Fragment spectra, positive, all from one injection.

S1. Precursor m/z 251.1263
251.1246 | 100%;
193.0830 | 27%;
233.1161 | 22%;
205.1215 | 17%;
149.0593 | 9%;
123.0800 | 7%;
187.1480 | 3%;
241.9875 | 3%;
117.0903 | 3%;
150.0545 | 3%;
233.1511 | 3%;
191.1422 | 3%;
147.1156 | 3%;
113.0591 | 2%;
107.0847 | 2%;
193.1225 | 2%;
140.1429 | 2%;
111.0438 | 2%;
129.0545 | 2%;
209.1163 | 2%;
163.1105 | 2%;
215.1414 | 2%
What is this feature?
Losses from the precursor: H2O to 233.1161, CH2O2 to 205.1215. Low-mass fragments fit 147.1156 C11H15+, 129.0545 C6H9O3+, 111.0438 C6H7O2+, 107.0847 C8H11+. No formula scored well. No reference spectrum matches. Observed at 4.5 min.

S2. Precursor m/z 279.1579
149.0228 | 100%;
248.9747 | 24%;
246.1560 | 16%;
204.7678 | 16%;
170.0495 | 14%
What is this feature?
Ion C16H23O4+, likely [M+H]+ of C16H22O4; structure open. Class: Benzene and substituted derivatives. Observed at 3.7 min.
Assigned peaks: m/z 149.0228 C8H5O3+
Ranked candidates for C16H22O4 [M+H]+: Octyl hydrogen phthalate, CCCCCCCCOC(=O)c1ccccc1C(=O)O (0.26); Diisobutyl phthalate, CC(C)COC(=O)c1ccccc1C(=O)OCC(C)C (0.04); Dibutyl phthalate, CCCCOC(=O)c1ccccc1C(=O)OCCCC (0.03); something else (0.67)

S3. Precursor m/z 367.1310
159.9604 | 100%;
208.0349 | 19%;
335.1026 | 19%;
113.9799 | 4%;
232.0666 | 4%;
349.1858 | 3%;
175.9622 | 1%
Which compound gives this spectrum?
Composition C17H23N2O5S+; not identified further. A better scan would help confirm this. Much of the strong signal is not assigned to this ion. Observed at 3.6 min.

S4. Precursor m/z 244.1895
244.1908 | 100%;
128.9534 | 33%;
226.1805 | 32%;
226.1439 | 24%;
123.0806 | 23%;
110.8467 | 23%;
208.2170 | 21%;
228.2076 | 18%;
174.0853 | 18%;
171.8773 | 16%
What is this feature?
Best ion formula, uncertain: C13H26NO3+. Observed at 4.3 min.

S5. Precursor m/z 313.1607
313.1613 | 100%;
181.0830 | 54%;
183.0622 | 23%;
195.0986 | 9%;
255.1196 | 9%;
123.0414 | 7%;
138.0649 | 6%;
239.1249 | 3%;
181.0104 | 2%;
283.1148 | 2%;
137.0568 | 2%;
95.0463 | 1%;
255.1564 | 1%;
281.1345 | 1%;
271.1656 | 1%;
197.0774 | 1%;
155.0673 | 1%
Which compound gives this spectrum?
Ion C14H26NaO6+, likely [M+Na]+ of C14H26O6; structure open. Observed at 4.2 min.
Assigned peaks: m/z 123.0414 C5H8NaO2+; m/z 181.0830 C8H14NaO3+; m/z 183.0622 C7H12NaO4+; m/z 195.0986 C9H16NaO3+; m/z 239.1249 C11H20NaO4+; m/z 255.1196 C11H20NaO5+; m/z 313.1613 C14H26NaO6+ (precursor)

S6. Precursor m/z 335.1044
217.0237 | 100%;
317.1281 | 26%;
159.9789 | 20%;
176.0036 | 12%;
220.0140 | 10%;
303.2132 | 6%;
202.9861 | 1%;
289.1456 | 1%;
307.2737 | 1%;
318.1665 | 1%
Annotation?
Likely Penicillin G, CC1(C)SC2C(NC(=O)Cc3ccccc3)C(=O)N2C1C(=O)O or a close isomer (C16H18N2O4S, [M+H]+). A better scan would help confirm this. Observed at 3.9 min.
Ranked candidates for C16H18N2O4S [M+H]+: Penicillin G, CC1(C)SC2C(NC(=O)Cc3ccccc3)C(=O)N2C1C(=O)O (0.83); benzylpenicillenic acid, CC(C)(S)C(NC=C1N=C(Cc2ccccc2)OC1=O)C(=O)O (0.03); something else (0.14)

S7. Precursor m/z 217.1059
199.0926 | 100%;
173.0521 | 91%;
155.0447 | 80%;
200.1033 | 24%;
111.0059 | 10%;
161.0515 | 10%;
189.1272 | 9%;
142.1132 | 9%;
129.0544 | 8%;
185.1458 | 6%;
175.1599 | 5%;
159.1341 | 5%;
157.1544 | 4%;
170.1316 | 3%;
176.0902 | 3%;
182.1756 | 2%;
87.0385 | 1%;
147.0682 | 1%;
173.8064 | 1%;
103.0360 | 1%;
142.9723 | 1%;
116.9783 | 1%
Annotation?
Low-mass fragments fit 129.0544 C6H9O3+. No formula scored well. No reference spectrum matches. Observed at 4.7 min.

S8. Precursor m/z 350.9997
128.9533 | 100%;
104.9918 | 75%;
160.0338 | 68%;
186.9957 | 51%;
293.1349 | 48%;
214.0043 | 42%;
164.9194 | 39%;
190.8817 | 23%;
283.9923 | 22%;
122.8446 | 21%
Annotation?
Reads as salt cluster ion (C8H12O8Na5+). A better scan would help confirm this. Observed at 3.4 min.

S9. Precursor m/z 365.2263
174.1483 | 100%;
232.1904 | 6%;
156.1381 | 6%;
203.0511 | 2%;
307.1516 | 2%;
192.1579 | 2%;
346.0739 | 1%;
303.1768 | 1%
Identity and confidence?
Low-mass fragments fit 156.1381 C9H18NO+. Ranked ion formulas (unconfirmed): C16H33N2O7+, score 0.22. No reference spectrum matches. Observed at 4.1 min.

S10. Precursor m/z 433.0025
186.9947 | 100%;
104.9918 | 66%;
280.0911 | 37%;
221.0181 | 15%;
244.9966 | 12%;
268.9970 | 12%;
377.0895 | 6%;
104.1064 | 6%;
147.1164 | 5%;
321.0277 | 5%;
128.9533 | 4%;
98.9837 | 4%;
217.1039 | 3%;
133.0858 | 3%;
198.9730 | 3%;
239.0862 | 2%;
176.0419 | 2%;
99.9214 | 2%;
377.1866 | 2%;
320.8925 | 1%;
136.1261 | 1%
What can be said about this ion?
Reads as salt cluster ion (C10H15O10Na6+). Observed at 3.4 min.

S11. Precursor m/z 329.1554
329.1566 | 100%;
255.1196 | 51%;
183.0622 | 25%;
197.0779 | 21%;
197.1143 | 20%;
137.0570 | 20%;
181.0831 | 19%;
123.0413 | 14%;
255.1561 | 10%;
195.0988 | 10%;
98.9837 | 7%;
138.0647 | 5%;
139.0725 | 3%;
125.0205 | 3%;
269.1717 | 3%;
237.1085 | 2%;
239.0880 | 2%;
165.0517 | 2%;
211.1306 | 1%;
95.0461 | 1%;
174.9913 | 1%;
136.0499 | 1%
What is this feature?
Losses from the precursor: C2H2O3 to 255.1561, C5H8O4 to 197.1143. Ranked ion formulas (unconfirmed): C14H26NaO7+, score 0.10. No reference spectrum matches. Observed at 4.4 min.

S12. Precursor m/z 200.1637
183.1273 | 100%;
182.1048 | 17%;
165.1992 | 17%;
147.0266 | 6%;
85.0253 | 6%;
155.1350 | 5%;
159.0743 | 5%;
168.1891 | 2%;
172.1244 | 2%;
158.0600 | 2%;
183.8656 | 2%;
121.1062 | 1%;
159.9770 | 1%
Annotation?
Best ion formula, uncertain: C11H22NO2+. A better scan would help confirm this. Much of the strong signal is not assigned to this ion. Observed at 5.1 min.

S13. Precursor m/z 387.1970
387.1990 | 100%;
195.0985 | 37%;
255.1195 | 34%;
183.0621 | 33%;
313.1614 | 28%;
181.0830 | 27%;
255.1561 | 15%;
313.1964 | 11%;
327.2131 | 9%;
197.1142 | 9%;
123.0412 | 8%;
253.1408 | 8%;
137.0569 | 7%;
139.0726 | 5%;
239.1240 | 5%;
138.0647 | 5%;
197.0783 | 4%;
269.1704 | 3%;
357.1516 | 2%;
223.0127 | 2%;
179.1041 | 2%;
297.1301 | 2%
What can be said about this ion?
Ion C17H32NaO8+, likely [M+Na]+ of C17H32O8; structure open. Observed at 4.0 min.
Assigned peaks: m/z 123.0412 C5H8NaO2+; m/z 137.0569 C6H10NaO2+; m/z 139.0726 C6H12NaO2+; m/z 179.1041 C9H16NaO2+; m/z 181.0830 C8H14NaO3+; m/z 183.0621 C7H12NaO4+; m/z 195.0985 C9H16NaO3+; m/z 197.0783 C8H14NaO4+; m/z 197.1142 C9H18NaO3+; m/z 239.1240 C11H20NaO4+; m/z 253.1408 C12H22NaO4+; m/z 255.1195 C11H20NaO5+; m/z 255.1561 C12H24NaO4+; m/z 269.1704 C13H26NaO4+; m/z 297.1301 C13H22NaO6+; m/z 313.1614 C14H26NaO6+; m/z 313.1964 C15H30NaO5+; m/z 357.1516 C15H26NaO8+; m/z 387.1990 C17H32NaO8+ (precursor)

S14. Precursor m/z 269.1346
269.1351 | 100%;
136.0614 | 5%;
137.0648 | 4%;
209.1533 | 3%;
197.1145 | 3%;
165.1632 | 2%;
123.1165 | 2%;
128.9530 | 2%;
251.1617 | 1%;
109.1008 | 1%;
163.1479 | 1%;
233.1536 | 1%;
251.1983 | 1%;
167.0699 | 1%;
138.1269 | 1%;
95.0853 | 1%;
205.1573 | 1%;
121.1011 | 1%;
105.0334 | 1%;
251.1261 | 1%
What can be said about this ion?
Losses from the precursor: H2O to 251.1261. Low-mass fragments fit 138.1269 C9H16N+, 136.0614 C5H6N5+, 123.1165 C9H15+, 109.1008 C8H13+, 95.0853 C7H11+. No formula scored well. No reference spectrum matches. Observed at 5.2 min.

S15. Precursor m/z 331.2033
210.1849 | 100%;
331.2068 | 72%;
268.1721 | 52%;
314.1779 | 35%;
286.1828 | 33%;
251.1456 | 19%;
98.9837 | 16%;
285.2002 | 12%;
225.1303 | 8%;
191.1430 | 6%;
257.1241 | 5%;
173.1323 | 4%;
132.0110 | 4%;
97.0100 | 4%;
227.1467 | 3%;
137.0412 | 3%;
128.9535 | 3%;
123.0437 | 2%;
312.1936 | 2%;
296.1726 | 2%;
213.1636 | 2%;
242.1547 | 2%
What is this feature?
Losses from the precursor: NH3 to 314.1779, CH3NO to 286.1828, CH2O2 to 285.2002. Ranked ion formulas (unconfirmed): C16H31N2O3S+, score 0.86. Top candidate: [M+H]+ of C16H30N2O3S. If C16H31N2O3S+: main product ions: 314.1779 C16H28NO3S+, 286.1828 C15H28NO2S+, 285.2002 C15H29N2OS+, 268.1721 C15H26NOS+, 251.1456 C15H23OS+, 225.1303 C13H21OS+, 210.1849 C13H24NO+, 191.1430 C13H19O+, 173.1323 C13H17+. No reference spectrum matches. Observed at 4.4 min.

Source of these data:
Sample origin: Homo sapiens
MS platform: LTQ Orbitrap Velos
Study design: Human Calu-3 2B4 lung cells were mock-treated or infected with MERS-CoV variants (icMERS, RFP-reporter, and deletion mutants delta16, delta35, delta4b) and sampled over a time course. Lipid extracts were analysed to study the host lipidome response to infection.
Material: Calu-3 2B4 cells
Time: 3 hours
Treatment: MERS-CoV delta16 mutant infection
Method: lipidomics, positive mode
Data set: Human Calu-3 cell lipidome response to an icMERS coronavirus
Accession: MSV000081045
